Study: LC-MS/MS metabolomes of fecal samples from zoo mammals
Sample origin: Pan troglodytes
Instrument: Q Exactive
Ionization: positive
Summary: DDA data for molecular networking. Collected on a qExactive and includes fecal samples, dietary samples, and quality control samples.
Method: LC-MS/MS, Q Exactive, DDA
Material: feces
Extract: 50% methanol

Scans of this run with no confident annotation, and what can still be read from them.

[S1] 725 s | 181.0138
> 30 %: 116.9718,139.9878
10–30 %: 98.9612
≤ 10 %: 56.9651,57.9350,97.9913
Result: Likely inorganic or metal-containing ion. Confidence 0.80.

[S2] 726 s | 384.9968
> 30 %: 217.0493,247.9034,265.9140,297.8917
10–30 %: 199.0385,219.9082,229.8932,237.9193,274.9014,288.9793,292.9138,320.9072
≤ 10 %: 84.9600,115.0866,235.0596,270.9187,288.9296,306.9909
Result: Likely inorganic or metal-containing ion. Confidence 0.80.

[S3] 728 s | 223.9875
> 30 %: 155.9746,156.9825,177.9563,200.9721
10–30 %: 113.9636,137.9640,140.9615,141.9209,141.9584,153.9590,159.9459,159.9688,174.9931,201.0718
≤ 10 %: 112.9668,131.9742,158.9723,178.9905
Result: Likely inorganic or metal-containing ion. Confidence 0.80.
